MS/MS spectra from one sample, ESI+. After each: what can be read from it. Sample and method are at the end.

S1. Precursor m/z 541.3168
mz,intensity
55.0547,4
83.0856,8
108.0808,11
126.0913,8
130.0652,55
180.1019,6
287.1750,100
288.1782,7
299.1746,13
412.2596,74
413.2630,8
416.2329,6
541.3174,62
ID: Low-mass fragments fit 130.0652 C9H8N+, 126.0913 C7H12NO+, 108.0808 C7H10N+, 83.0856 C6H11+. Possible markers: 130.0652 (indole methylene). No confident formula. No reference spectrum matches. Eluted at 3.3 min.

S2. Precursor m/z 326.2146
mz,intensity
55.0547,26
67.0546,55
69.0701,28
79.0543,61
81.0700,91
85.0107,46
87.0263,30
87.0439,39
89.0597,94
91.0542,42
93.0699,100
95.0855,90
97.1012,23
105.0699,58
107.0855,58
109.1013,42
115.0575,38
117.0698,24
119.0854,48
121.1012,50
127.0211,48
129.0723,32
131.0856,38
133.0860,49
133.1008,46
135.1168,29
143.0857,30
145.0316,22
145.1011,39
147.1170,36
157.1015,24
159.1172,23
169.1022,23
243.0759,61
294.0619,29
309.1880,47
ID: Neutral losses: NH3 to 309.1880. Tentative composition C18H32NO2S+. Estimated probability 0.57. Eluted at 3.5 min.

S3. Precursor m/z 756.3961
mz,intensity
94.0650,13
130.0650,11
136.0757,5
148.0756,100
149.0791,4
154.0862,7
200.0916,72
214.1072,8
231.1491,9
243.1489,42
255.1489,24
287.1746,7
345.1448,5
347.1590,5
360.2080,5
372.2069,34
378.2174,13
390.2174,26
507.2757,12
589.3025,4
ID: Low-mass fragments fit 130.0650 C9H8N+, 94.0650 C6H8N+. No confident formula. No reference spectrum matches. Eluted at 3.4 min.

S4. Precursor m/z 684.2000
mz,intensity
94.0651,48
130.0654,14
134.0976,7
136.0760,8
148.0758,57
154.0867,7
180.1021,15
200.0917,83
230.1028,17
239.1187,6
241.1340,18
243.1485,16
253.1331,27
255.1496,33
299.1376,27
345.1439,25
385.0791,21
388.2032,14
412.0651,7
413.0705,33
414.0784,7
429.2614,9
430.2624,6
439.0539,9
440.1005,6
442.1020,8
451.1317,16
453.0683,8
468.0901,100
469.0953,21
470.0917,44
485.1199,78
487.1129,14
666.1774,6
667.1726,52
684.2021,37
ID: Neutral losses: NH3 to 667.1726. Low-mass fragments fit 154.0867 C8H12NO2+, 136.0760 C8H10NO+, 130.0654 C9H8N+, 94.0651 C6H8N+. No confident formula. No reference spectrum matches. Eluted at 3.3 min.

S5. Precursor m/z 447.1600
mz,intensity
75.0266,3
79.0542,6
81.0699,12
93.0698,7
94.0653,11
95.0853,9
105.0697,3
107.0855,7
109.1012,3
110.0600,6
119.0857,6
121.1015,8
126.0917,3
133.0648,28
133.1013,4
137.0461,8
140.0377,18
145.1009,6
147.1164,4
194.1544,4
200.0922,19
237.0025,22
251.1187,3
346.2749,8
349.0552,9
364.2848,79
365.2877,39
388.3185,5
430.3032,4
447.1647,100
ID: Low-mass fragments fit 121.1015 C9H13+, 107.0855 C8H11+, 95.0853 C7H11+, 94.0653 C6H8N+, 81.0699 C6H9+. No confident formula. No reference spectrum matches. Eluted at 3.3 min.

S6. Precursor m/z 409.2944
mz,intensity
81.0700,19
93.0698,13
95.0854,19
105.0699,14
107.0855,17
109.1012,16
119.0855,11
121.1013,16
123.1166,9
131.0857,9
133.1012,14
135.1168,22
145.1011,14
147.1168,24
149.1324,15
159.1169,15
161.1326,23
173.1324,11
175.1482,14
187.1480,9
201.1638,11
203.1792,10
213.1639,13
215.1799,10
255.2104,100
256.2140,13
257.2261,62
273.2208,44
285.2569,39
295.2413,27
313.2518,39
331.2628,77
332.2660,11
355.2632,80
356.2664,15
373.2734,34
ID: Neutral losses: 2 H2O to 373.2734, 3 H2O to 355.2632. Fragment formulas: 355.2632 C24H35O2+, 331.2628 C22H35O2+, 257.2261 C19H29+. The ion is C24H41O5+. Estimated probability 0.92. Eluted at 3.4 min.

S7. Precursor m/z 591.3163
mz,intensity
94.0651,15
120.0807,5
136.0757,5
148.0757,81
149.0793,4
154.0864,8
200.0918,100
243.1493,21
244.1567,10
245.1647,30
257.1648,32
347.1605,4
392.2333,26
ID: Peaks explained: 392.2333 C24H30N3O2+, 257.1648 C16H21N2O+, 245.1647 C15H21N2O+, 243.1493 C15H19N2O+, 200.0918 C9H14NO4+, 148.0757 C9H10NO+. Ion C33H43N4O6+, likely [M+H]+ of C33H42N4O6; structure open. Estimated probability 0.71. Eluted at 3.4 min.

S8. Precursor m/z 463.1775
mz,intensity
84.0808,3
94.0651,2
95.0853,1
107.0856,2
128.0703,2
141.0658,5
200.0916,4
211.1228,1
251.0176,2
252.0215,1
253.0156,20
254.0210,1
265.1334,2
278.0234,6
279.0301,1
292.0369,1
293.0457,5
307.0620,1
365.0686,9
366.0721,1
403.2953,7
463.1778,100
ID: Low-mass fragments fit 141.0658 C6H9N2O2+, 107.0856 C8H11+, 95.0853 C7H11+, 94.0651 C6H8N+, 84.0808 C5H10N+. Possible markers: 84.0808 (lysine or pipecolate immonium). No confident formula. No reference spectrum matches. Eluted at 3.4 min.

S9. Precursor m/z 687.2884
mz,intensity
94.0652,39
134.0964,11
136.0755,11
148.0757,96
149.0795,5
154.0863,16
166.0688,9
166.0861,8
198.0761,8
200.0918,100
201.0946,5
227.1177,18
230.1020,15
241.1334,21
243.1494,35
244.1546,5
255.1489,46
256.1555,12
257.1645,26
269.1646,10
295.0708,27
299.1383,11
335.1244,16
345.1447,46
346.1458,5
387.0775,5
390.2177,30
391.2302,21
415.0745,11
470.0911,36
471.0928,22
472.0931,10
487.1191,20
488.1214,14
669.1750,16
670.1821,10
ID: Low-mass fragments fit 154.0863 C8H12NO2+, 134.0964 C9H12N+, 94.0652 C6H8N+. No confident formula. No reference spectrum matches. Eluted at 3.3 min.

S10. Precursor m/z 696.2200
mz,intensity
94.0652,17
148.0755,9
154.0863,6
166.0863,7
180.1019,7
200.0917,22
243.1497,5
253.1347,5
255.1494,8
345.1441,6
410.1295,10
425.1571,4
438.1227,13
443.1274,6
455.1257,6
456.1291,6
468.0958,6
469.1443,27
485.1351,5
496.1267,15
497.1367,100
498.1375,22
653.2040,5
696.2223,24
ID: Low-mass fragments fit 154.0863 C8H12NO2+, 94.0652 C6H8N+. No confident formula. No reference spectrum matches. Eluted at 3.4 min.

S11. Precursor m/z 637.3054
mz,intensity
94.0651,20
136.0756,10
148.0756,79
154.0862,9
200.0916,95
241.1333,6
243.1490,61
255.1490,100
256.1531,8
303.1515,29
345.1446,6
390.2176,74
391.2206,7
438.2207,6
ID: Low-mass fragments fit 154.0862 C8H12NO2+, 136.0756 C8H10NO+, 94.0651 C6H8N+. No confident formula. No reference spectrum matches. Eluted at 3.3 min.

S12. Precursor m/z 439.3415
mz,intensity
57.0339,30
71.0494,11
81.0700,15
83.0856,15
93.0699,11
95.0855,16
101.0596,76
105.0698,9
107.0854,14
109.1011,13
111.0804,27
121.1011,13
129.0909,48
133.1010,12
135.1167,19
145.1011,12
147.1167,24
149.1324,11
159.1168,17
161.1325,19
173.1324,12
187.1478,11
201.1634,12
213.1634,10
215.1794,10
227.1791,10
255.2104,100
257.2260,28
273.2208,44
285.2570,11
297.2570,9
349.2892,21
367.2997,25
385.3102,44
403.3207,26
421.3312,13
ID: Neutral losses: H2O to 421.3312, 2 H2O to 403.3207, 3 H2O to 385.3102. Main product ions: 385.3102 C26H41O2+, 129.0909 C7H13O2+, 101.0596 C5H9O2+. Ion C26H47O5+, likely [M+H]+ of C26H46O5; structure open. Class: Steroids and steroid derivatives. Estimated probability 0.92. Eluted at 3.4 min.

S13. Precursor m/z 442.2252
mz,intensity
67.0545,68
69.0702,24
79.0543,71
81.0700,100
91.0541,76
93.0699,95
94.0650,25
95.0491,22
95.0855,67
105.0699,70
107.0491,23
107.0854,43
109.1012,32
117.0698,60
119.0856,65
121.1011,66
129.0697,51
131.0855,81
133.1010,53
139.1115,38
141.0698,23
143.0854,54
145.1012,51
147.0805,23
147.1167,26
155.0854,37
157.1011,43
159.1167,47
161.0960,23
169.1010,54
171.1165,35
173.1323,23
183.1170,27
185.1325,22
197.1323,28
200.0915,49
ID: Fragments: 131.0855 C10H11+, 93.0699 C7H9+, 81.0700 C6H9+. Ion C22H36NO6S+, likely [M+H]+ of C22H35NO6S; structure open. Estimated probability 0.82. Eluted at 3.5 min.

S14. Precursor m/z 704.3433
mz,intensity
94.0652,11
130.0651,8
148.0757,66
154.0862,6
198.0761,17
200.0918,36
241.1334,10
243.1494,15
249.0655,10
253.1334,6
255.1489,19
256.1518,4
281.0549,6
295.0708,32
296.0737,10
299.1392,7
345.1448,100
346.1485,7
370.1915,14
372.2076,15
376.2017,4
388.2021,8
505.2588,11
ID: Low-mass fragments fit 154.0862 C8H12NO2+, 130.0651 C9H8N+, 94.0652 C6H8N+. No confident formula. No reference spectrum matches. Eluted at 3.5 min.

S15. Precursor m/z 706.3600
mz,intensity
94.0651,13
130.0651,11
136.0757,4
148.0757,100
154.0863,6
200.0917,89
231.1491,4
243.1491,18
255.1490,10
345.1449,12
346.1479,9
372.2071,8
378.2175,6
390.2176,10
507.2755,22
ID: Low-mass fragments fit 154.0863 C8H12NO2+, 130.0651 C9H8N+, 94.0651 C6H8N+. No confident formula. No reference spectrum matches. Eluted at 3.3 min.

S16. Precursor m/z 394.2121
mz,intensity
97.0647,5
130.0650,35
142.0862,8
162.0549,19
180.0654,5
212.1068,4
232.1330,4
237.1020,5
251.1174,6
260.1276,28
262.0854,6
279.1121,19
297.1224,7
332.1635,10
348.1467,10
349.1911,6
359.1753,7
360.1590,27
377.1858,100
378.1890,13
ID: Neutral losses: NH3 to 377.1858. Fragments: 377.1858 C23H25N2O3+, 279.1121 C17H15N2O2+, 260.1276 C15H18NO3+, 130.0650 C9H8N+. Ion C23H28N3O3+, likely [M+H]+ of C23H27N3O3; structure open. Estimated probability 0.78. Eluted at 3.5 min.

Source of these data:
Source given for the study: environmental samples
Mass spectrometer: Q Exactive
Preparation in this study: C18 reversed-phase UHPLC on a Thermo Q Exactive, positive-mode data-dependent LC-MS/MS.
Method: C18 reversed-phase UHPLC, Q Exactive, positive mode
Title: EMP 500 Metabolomics
Keywords: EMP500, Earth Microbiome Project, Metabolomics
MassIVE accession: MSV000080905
